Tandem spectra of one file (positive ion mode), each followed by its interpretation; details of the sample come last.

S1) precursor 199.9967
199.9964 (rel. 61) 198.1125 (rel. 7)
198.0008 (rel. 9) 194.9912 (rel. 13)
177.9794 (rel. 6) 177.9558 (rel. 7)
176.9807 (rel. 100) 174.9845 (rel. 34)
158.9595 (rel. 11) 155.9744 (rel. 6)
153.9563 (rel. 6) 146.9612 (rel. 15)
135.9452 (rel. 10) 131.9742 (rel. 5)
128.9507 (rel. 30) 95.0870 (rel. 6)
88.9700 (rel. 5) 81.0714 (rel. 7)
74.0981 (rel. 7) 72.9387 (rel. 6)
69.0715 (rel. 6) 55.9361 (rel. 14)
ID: Likely inorganic or metal-containing ion. Estimated probability 0.80. Elutes at 7.5 min.

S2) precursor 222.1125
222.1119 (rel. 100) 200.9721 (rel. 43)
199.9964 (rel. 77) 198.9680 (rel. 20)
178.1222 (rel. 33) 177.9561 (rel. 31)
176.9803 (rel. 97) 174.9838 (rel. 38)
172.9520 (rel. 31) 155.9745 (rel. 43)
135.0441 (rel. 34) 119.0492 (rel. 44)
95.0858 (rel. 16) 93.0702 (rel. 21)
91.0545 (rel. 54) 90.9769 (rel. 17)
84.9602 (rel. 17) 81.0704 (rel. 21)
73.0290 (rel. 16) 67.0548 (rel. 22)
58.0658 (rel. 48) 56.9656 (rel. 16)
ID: Ion formula probably C12H16NO3+. The call may need more than this one scan. Elutes at 7.5 min.

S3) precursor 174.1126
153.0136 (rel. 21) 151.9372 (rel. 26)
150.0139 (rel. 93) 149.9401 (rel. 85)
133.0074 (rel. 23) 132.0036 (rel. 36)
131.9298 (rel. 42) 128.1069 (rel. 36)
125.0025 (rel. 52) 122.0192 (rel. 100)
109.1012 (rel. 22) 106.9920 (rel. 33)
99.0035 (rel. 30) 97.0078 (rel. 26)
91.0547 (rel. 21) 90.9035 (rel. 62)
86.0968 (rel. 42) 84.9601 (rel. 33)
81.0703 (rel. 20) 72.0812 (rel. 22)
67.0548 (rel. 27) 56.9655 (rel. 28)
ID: Ion formula probably C8H16NO3+. The call may need more than this one scan. Much of the strong signal is not assigned to this ion. Elutes at 7.5 min.

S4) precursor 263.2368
263.2359 (rel. 94)(C18H31O+ (precursor)) 245.2255 (rel. 47)(C18H29+ loss of H2O)
244.9350 (rel. 30) 238.9356 (rel. 30)
135.1165 (rel. 25)(C10H15+ loss of C8H16O) 121.1015 (rel. 45)(C9H13+ loss of C9H18O)
119.0854 (rel. 32)(C9H11+ loss of C9H20O) 109.1013 (rel. 57)(C8H13+ loss of C10H18O)
107.0855 (rel. 33)(C8H11+ loss of C10H20O) 105.0702 (rel. 39)(C8H9+ loss of C10H22O)
100.0758 (rel. 35) 95.0858 (rel. 100)(C7H11+ loss of C11H20O)
93.0701 (rel. 54)(C7H9+ loss of C11H22O) 91.0544 (rel. 47)(C7H7+ loss of C11H24O)
84.9599 (rel. 62) 81.0703 (rel. 97)(C6H9+ loss of C12H22O)
79.0547 (rel. 31)(C6H7+ loss of C12H24O) 69.0704 (rel. 43)(C5H9+ loss of C13H22O)
67.0548 (rel. 85)(C5H7+ loss of C13H24O) 57.0705 (rel. 57)(C4H9+)
56.9655 (rel. 25) 55.0549 (rel. 39)(C4H7+)
ID: Composition C18H31O+; not identified further. Estimated probability 1.00. Elutes at 7.5 min.

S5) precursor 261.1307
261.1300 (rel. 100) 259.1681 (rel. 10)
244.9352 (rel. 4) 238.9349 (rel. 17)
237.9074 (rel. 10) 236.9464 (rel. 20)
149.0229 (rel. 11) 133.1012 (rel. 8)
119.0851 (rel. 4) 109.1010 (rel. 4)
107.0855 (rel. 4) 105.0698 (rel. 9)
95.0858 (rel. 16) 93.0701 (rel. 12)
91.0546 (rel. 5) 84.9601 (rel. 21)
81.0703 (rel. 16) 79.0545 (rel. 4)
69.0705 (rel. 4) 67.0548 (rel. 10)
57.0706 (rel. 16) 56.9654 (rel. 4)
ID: Ion formula probably C10H22NaO6+. This ion alone may not settle the call. Elutes at 7.5 min.

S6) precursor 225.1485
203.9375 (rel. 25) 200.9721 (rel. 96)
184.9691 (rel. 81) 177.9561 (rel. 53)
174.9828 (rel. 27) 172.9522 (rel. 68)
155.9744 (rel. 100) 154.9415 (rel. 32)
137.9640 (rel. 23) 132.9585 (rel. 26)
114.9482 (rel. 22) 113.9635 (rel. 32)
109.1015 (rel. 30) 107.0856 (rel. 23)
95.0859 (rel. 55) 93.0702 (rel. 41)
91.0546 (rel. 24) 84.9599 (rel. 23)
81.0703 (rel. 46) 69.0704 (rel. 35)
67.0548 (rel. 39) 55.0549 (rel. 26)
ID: Ion formula probably C13H21O3+. A better scan would help confirm this. Much of the strong signal is not assigned to this ion. Elutes at 7.5 min.

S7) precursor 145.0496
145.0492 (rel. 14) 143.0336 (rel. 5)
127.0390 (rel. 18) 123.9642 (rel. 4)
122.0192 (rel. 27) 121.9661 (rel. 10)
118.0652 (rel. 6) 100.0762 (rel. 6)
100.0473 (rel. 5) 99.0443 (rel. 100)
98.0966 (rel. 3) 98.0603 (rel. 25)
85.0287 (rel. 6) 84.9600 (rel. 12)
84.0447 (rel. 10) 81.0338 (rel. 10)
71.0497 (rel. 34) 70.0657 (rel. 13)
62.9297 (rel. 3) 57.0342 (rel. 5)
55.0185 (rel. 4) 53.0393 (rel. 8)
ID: Losses from the precursor: H2O to 127.0390, CH2O2 to 99.0443, C2H2O3 to 71.0497. By mass alone: 85.0287 C4H5O2+, 84.0447 C4H6NO+, 81.0338 C5H5O+, 71.0497 C4H7O+, 53.0393 C4H5+. Elutes at 7.5 min.

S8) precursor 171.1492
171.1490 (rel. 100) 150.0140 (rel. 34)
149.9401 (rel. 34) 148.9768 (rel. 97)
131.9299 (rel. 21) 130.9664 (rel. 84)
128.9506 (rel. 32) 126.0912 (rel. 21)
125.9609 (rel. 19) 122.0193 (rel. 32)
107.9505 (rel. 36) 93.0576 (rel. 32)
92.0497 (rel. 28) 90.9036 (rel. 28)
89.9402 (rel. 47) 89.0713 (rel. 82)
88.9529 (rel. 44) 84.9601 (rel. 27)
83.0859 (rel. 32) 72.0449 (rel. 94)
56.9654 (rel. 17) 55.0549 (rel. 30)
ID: Composition C9H19N2O+; not identified further. Elutes at 7.5 min.

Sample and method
Organism: Mus musculus
Mass spectrometer: Q Exactive Plus
Time: 17 days after infection
Treatment: infected, vehicle (water)
Material: liver
Strain: C3H/HeJ
Method: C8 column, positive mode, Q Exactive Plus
Health: acute Chagas disease
Study: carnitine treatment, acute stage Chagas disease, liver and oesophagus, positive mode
